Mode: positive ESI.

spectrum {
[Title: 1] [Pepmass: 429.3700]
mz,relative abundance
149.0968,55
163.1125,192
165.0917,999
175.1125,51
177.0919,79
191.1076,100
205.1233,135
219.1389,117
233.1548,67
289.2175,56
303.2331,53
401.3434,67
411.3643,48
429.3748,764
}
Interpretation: Small ions: 163.1125 C11H15O+, 149.0968 C10H13O+. No formula scored well. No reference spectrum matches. Observed at 20.7 min.

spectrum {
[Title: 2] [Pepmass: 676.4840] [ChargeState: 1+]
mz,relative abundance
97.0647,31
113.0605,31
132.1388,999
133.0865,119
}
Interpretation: Small ions: 133.0865 C6H13O3+, 132.1388 C7H18NO+. Formula candidates: C36H70NO8S+, score 0.27. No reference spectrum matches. Observed at 5.9 min.

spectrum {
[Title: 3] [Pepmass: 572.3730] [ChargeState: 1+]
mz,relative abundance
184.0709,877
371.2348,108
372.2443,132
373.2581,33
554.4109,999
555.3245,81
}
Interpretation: Ion formula probably C30H55NO7P+. Observed at 7.5 min.

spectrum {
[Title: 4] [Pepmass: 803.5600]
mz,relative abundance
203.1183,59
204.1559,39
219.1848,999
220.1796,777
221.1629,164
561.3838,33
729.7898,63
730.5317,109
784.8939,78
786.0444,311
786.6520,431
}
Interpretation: Ion formula probably C48H73N4O6+. What was isolated is the M+2 isotope of that ion. Observed at 14.5 min.

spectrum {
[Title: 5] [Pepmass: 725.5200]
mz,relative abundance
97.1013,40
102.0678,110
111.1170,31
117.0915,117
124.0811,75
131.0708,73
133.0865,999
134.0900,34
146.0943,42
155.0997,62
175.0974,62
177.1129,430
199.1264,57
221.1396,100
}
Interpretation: Small ions: 133.0865 C6H13O3+, 131.0708 C6H11O3+, 117.0915 C6H13O2+. No formula scored well. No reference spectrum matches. Observed at 9.9 min.

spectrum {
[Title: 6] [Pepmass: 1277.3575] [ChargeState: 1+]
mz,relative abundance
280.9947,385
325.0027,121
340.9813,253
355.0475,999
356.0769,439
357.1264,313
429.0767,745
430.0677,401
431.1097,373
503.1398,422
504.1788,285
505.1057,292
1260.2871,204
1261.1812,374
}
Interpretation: Likely siloxane background ion. A better scan would help confirm this. Estimated probability 0.93. Observed at 26.3 min.

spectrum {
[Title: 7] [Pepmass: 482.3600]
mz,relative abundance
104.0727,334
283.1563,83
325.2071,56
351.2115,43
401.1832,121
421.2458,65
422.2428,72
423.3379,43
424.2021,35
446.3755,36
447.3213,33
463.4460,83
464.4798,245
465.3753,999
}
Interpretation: Ion formula probably C24H53NO6P+. A better scan would help confirm this. Much of the strong signal is not assigned to this ion. Observed at 8.4 min.

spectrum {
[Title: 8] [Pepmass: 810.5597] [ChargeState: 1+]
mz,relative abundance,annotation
121.0652,171,C8H9O+
131.0708,112,C6H11O3+
133.0865,999,C6H13O3+
147.0811,175,C10H11O+
149.0966,96,C10H13O+
163.1125,59,C11H15O+
165.0917,155,C10H13O2+
175.0973,57,C8H15O4+
177.1129,221,C8H17O4+
191.1077,52,C12H15O2+
209.1181,59,C12H17O3+
247.2067,694,C17H27O+
273.2226,82,C19H29O+
291.2330,757,C19H31O2+
}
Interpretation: Tentatively CCCCCCCCCc1ccc(OCCOCCOCCOCCOCCOCCOCCOCCOCCOCCOCCOCCOCCO)cc1 or a related isomer (C41H76O14, [M+NH4]+). Estimated probability 0.53. Observed at 6.3 min.
Ranked candidates for C41H76O14 [M+NH4]+: CCCCCCCCCc1ccc(OCCOCCOCCOCCOCCOCCOCCOCCOCCOCCOCCOCCOCCO)cc1: 0.38; CCC(C)CCC(CC)c1ccc(OCCOCCOCCOCCOCCOCCOCCOCCOCCOCCOCCOCCOCCO)cc1: 0.06; CCCCCCC(C)(C)c1ccc(OCCOCCOCCOCCOCCOCCOCCOCCOCCOCCOCCOCCOCCO)cc1: 0.05; CCCCCC(C)(CC)c1ccc(OCCOCCOCCOCCOCCOCCOCCOCCOCCOCCOCCOCCOCCO)cc1: 0.04; other: 0.47

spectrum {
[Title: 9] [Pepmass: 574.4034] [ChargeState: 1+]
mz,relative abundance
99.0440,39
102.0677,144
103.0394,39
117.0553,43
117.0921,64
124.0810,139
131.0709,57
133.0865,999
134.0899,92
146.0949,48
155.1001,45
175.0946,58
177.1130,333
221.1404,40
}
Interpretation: Small ions: 133.0865 C6H13O3+, 131.0709 C6H11O3+, 117.0921 C6H13O2+. No formula scored well. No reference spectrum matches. Observed at 6.1 min.

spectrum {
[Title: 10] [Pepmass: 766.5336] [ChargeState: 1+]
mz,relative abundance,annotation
121.0653,176,C8H9O+
131.0708,88,C6H11O3+
133.0865,999,C6H13O3+
147.0810,162,C10H11O+
149.0966,90,C10H13O+
163.1124,53,C11H15O+
165.0917,175,C10H13O2+
175.0971,58,C8H15O4+
177.1129,224,C8H17O4+
191.1075,57,C12H15O2+
209.1182,61,C12H17O3+
247.2067,662,C17H27O+
273.2223,87,C19H29O+
291.2330,789,C19H31O2+
}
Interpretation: Tentatively CCCCCCCCCc1ccc(OCCOCCOCCOCCOCCOCCOCCOCCOCCOCCOCCOCCO)cc1 or a related isomer (C39H72O13, [M+NH4]+). Likely class: Phenol ethers. Estimated probability 0.53. Observed at 6.3 min.
Ranked candidates for C39H72O13 [M+NH4]+: CCCCCCCCCc1ccc(OCCOCCOCCOCCOCCOCCOCCOCCOCCOCCOCCOCCO)cc1: 0.36; CCC(C)CCC(CC)c1ccc(OCCOCCOCCOCCOCCOCCOCCOCCOCCOCCOCCOCCO)cc1: 0.04; CCCCCCC(C)(C)c1ccc(OCCOCCOCCOCCOCCOCCOCCOCCOCCOCCOCCOCCO)cc1: 0.03; other: 0.57

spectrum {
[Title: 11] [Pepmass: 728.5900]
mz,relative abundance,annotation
97.1014,81,C7H13+
111.1173,63,C8H15+
117.0915,111,C6H13O2+
131.0709,46,C6H11O3+
133.0866,999,
177.1131,366,
221.1396,65,
341.3431,49,C22H45O2+
}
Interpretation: Tentatively CCCCCCCCCCCCCCCCCCOCCOCCOCCOCCOCCOCCOCCOCCOCCOCCO or a related isomer (C38H78O11, [M+NH4]+). Estimated probability 0.62. Observed at 12.0 min.
Ranked candidates for C38H78O11 [M+NH4]+: CCCCCCCCCCCCCCCCCCOCCOCCOCCOCCOCCOCCOCCOCCOCCOCCO: 0.62; other: 0.38

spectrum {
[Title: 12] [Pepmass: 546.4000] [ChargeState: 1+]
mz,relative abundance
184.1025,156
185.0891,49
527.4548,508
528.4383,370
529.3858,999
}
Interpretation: Ion formula C29H56NO8+; adduct and structure open. A better scan would help confirm this. Much of the strong signal is not assigned to this ion. Observed at 6.7 min.

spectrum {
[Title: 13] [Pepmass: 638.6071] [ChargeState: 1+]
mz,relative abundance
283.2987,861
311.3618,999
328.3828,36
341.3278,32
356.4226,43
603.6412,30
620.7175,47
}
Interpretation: Ion formula probably C40H80NO4+. A better scan would help confirm this. Observed at 23.6 min.

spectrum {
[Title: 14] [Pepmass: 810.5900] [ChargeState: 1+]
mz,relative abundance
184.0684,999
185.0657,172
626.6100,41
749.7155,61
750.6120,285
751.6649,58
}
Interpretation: Ion formula probably C49H80NO8+. Much of the strong signal is not assigned to this ion. Observed at 19.2 min.

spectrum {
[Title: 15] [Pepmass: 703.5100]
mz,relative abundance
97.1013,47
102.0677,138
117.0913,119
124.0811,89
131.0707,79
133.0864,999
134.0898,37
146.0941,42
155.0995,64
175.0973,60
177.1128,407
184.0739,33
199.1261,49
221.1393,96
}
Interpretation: Small ions: 133.0864 C6H13O3+, 131.0707 C6H11O3+, 117.0913 C6H13O2+. No formula scored well. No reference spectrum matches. Observed at 10.0 min.

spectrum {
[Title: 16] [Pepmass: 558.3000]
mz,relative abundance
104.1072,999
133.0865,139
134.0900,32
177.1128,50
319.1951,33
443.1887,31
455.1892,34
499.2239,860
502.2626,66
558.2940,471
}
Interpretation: Small ions: 133.0865 C6H13O3+, 104.1072 C5H14NO+. No formula scored well. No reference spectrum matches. Observed at 6.9 min.

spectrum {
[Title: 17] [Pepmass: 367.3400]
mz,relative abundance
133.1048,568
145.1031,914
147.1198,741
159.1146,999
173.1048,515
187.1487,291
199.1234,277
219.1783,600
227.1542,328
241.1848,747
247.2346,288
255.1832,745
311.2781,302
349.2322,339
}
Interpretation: Losses from the precursor: C4H8 to 311.2781. No formula scored well. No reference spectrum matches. Observed at 25.5 min.

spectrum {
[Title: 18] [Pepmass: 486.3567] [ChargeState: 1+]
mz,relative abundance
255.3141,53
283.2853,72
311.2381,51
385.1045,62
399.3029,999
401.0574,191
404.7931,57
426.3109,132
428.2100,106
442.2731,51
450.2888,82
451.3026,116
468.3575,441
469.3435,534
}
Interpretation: Ion formula probably C30H48NO4+. A better scan would help confirm this. Observed at 32.2 min.

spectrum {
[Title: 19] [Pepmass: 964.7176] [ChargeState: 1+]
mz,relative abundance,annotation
97.1013,82,C7H13+
111.1170,53,C8H15+
117.0914,175,C6H13O2+
131.0707,80,C6H11O3+
133.0865,999,C6H13O3+
175.0973,39,
177.1128,267,C8H17O4+
}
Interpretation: C48H102NO17+; most likely C48H98O17 as [M+NH4]+. No structure assigned. Likely class: Organooxygen compounds. Estimated probability 0.83. Observed at 9.2 min.
Ranked candidates for C48H98O17 [M+NH4]+: CCCCCCCCCCCCCCCCOCCOCCOCCOCCOCCOCCOCCOCCOCCOCCOCCOCCOCCOCCOCCOCCO: 0.47; other: 0.53

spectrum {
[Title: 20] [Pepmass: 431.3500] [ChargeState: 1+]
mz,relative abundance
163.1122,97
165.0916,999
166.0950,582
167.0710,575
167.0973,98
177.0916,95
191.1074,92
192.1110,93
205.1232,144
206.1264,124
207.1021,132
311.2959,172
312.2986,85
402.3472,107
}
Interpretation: Formula candidates: C23H47N2O5+, score 0.21. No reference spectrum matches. Observed at 15.9 min.

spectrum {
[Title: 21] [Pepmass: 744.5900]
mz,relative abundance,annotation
97.1013,79,C7H13+
111.1172,48,C8H15+
117.0915,130,C6H13O2+
131.0710,56,C6H11O3+
133.0865,999,C6H13O3+
175.0972,38,
177.1130,373,C8H17O4+
221.1394,66,C10H21O5+
269.2854,30,
313.3114,68,C20H41O2+
561.4150,51,
685.4074,40,
727.5605,32,
744.5928,33,C38H82NO12+ (precursor)
}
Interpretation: Tentatively CCCCCCCCCCCCCCCCOCCOCCOCCOCCOCCOCCOCCOCCOCCOCCOCCO or a related isomer (C38H78O12, [M+NH4]+). Estimated probability 0.64. Observed at 9.9 min.

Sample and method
Instrument: LTQ Velos ETD
Study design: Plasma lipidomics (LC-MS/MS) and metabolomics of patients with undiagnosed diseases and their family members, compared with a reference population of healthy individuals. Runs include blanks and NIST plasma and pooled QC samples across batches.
Method: LC-MS/MS lipidomics, positive mode
Run type: pooled QC
Dataset: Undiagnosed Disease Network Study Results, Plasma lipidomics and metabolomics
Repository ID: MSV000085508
